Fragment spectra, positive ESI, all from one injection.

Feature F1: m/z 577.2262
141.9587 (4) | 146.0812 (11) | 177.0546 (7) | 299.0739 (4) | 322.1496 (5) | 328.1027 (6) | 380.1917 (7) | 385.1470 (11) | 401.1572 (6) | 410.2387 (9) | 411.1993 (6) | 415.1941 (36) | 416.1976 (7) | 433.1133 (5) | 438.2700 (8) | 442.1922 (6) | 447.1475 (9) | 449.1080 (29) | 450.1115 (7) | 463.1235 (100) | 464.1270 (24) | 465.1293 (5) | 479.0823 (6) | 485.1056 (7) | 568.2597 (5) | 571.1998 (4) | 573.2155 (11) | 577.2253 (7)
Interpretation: Tentative composition C27H38NaO12+. This scan alone may not settle the call. Estimated probability 0.84.
Peaks: 577.2253 precursor; 463.1235 C20H24NaO11+; 449.1080 C19H22NaO11+; 447.1475 C17H28NaO12+; 433.1133 C19H22NaO10+; 415.1941 C18H32NaO9+; 411.1993 C19H32NaO8+; 401.1572 C20H26NaO7+; 385.1470 C16H26NaO9+; 299.0739 C11H16NaO8+; 177.0546 C10H9O3+

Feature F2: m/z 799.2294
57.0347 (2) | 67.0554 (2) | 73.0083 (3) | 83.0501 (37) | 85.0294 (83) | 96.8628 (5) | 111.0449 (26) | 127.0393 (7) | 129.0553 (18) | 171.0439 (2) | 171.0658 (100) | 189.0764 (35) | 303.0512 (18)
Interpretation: Tentative composition C35H43O21+. Likely class: Flavonoids. Estimated probability 0.90.
Peaks: 303.0512 C15H11O7+; 189.0764 C8H13O5+; 171.0658 C8H11O4+; 129.0553 C6H9O3+; 127.0393 C6H7O3+; 111.0449 C6H7O2+; 85.0294 C4H5O2+; 83.0501 C5H7O+

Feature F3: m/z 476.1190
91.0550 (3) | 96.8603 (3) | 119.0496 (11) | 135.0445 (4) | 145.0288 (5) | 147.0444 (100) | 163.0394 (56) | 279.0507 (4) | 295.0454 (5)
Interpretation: Tentatively O=C(C=Cc1ccc(O)cc1)OC(C(=O)O)C(OC(=O)C=Cc1ccc(O)c(O)c1)C(=O)O or a related isomer (C22H18O11, [M+NH4]+). Estimated probability 0.52.
Chance of each structure for C22H18O11 [M+NH4]+: O=C(C=Cc1ccc(O)cc1)OC(C(=O)O)C(OC(=O)C=Cc1ccc(O)c(O)c1)C(=O)O 0.36; none of these 0.64
Peaks: 295.0454 C13H11O8+; 163.0394 C9H7O3+; 147.0444 C9H7O2+; 145.0288 C9H5O2+; 119.0496 C8H7O+

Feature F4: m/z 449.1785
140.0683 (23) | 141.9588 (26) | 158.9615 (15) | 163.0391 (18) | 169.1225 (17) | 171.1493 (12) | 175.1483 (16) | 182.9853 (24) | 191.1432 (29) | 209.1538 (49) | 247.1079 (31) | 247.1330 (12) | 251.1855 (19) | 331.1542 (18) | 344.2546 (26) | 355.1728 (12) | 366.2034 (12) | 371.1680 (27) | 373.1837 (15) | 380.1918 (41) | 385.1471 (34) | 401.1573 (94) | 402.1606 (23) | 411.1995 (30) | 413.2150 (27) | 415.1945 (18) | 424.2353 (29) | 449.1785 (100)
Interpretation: Tentative composition C21H30NaO9+.

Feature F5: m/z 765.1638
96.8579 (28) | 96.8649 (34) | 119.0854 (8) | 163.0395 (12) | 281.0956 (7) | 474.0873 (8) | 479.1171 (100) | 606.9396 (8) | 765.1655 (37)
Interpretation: Tentative composition C35H34NaO18+. Estimated probability 0.69.
Chance of each structure for C35H34O18 [M+Na]+: O=C(C=Cc1ccc(O)c(O)c1)OCC1OC(Oc2cc3c(O)cc(=O)cc-3oc2-c2ccc(O)c(O)c2)C(OC2OCC(O)C(O)C2O)C(O)C1O 0.17; O=C(C=Cc1ccc(O)cc1)OCC1OC(OC2C(Oc3c(-c4ccc(O)cc4)oc4cc(O)cc(O)c4c3=O)OC(O)C(O)C2O)C(O)C(O)C1O 0.04; none of these 0.79
Peaks: 765.1655 precursor; 281.0956 C19H14NaO+; 163.0395 C9H7O3+; 119.0854 C9H11+

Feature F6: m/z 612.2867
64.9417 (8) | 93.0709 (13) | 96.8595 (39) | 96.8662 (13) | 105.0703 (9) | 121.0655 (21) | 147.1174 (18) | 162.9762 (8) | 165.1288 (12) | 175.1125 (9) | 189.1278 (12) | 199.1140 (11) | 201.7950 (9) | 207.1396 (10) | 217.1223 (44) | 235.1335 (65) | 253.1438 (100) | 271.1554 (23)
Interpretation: Tentative composition C26H46NO15+. Estimated probability 0.82.
Peaks: 271.1554 C14H23O5+; 253.1438 C14H21O4+; 235.1335 C14H19O3+; 207.1396 C13H19O2+; 189.1278 C13H17O+; 175.1125 C12H15O+; 165.1288 C11H17O+; 147.1174 C11H15+; 121.0655 C8H9O+; 105.0703 C8H9+; 93.0709 C7H9+

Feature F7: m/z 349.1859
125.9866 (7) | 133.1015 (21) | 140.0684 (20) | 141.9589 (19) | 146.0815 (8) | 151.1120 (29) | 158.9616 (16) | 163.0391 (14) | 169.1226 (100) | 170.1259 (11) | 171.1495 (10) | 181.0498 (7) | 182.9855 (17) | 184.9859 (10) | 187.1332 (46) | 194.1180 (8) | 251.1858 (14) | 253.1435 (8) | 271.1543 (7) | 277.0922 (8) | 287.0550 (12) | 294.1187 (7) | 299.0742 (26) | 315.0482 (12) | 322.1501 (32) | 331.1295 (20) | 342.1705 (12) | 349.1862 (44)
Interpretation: Likely formula C16H28O8 ([M+H]+, ion C16H29O8+). Estimated probability 0.77.
Peaks: 349.1862 precursor; 277.0922 C11H17O8+; 271.1543 C14H23O5+; 253.1435 C14H21O4+; 251.1858 C12H27O5+; 187.1332 C10H19O3+; 181.0498 C9H9O4+; 169.1226 C10H17O2+; 163.0391 C9H7O3+; 151.1120 C10H15O+; 133.1015 C10H13+

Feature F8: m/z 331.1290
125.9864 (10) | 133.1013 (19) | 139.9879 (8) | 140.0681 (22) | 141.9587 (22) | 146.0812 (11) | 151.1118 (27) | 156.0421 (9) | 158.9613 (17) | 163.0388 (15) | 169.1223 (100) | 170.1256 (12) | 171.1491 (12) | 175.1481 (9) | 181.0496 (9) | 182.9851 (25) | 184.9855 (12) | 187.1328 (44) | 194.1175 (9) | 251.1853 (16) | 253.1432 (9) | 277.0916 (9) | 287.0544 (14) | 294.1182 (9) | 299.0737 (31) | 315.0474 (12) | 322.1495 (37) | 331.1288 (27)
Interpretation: Small ions: 146.0812 C6H12NO3+, 133.1013 C10H13+. Formula: undetermined. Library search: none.

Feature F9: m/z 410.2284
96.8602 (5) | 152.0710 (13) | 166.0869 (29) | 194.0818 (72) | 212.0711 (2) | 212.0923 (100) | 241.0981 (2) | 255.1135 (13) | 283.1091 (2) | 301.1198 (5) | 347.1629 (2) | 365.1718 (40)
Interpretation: Tentative composition C20H32N3O6+. Estimated probability 0.61.
Peaks: 365.1718 C18H25N2O6+; 212.0923 C10H14NO4+; 194.0818 C10H12NO3+; 166.0869 C9H12NO2+; 152.0710 C8H10NO2+

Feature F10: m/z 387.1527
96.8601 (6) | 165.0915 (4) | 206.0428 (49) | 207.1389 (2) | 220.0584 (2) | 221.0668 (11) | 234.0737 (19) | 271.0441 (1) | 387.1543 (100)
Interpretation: Likely formula C18H24N2O6 ([M+Na]+, ion C18H24N2NaO6+). Another ion of the same compound would help confirm this. Estimated probability 0.71.
Peaks: 387.1543 precursor; 221.0668 C9H12NNaO4+•; 206.0428 C8H9NNaO4+; 165.0915 C10H13O2+

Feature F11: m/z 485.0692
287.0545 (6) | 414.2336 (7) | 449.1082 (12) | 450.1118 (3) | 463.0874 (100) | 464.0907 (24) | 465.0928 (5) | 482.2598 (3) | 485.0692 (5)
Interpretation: Ion formula C21H18NaO12+; adduct and structure open. This scan alone may not settle the call. Some main peaks are unassigned, so the spectrum may be mixed.

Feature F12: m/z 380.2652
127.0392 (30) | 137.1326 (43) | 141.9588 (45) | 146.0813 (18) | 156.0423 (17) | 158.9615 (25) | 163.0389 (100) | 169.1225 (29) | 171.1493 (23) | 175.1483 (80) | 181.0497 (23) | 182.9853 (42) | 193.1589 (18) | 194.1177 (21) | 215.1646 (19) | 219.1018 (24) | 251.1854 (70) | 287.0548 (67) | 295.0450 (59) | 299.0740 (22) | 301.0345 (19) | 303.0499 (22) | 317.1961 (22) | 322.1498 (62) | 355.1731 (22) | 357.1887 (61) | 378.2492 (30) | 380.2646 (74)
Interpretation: Small ions: 146.0813 C6H12NO3+, 137.1326 C10H17+. Formula: undetermined. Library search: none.

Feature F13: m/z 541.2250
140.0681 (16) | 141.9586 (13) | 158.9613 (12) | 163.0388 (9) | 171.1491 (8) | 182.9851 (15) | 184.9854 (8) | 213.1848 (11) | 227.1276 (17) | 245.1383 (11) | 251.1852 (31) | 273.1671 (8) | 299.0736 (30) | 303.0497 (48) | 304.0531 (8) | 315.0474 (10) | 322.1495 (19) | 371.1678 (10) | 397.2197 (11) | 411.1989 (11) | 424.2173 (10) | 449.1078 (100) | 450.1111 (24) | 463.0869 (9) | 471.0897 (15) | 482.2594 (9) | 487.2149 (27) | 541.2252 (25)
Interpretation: Formula: undetermined. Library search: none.

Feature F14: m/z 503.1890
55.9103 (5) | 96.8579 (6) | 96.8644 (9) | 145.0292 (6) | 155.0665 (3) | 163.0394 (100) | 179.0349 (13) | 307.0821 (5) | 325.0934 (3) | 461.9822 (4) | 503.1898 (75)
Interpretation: Likely formula C21H36O11 ([M+K]+, ion C21H36KO11+). Another ion of the same compound would help confirm this. Estimated probability 0.88.
Peaks: 503.1898 precursor; 307.0821 C10H20KO8+; 179.0349 C9H7O4+; 163.0394 C9H7O3+; 145.0292 C9H5O2+

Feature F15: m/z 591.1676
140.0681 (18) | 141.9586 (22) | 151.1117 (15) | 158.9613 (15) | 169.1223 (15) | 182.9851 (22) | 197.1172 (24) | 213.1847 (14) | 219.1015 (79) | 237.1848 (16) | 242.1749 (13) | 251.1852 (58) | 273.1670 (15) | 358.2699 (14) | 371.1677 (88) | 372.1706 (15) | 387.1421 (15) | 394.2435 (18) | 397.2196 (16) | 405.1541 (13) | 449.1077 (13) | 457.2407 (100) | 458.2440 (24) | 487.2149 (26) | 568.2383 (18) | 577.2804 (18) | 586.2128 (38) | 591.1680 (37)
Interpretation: Tentative composition C26H32NaO14+. This scan alone may not settle the call.

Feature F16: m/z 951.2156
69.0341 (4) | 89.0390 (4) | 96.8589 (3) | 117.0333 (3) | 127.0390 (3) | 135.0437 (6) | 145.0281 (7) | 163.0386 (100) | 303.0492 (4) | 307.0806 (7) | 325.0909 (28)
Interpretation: Likely formula C43H44O23 ([M+Na]+, ion C43H44NaO23+).

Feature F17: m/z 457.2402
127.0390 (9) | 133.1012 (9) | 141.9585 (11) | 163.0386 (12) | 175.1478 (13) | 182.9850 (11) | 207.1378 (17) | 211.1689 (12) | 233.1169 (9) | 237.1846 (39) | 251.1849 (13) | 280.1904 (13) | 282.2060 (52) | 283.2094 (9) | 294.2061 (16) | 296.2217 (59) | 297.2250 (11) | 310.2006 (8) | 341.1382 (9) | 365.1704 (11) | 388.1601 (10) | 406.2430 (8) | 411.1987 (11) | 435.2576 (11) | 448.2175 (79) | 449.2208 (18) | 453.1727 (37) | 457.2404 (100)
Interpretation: Ion formula C21H38NaO9+; adduct and structure open. This scan alone may not settle the call.

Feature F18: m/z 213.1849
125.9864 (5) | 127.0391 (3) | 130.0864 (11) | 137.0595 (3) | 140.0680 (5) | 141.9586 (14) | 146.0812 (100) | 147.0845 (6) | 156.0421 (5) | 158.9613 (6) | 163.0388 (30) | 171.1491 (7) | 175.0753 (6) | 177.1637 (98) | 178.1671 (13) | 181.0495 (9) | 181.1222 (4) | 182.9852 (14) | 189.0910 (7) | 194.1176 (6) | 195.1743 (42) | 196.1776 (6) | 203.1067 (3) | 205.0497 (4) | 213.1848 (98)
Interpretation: Ion formula C13H25O2+; adduct and structure open. This scan alone may not settle the call.

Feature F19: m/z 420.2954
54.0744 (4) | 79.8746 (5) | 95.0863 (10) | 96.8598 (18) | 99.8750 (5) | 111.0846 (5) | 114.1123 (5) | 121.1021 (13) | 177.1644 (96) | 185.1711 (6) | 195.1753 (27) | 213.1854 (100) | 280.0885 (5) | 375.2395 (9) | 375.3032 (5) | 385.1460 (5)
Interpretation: Ranked ion formulas (unconfirmed): C21H42NO7+ 0.64. Assuming C21H42NO7+: main product ions: 375.2395 C19H35O7+, 213.1854 C13H25O2+, 195.1753 C13H23O+, 177.1644 C13H21+, 121.1021 C9H13+, 95.0863 C7H11+. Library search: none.
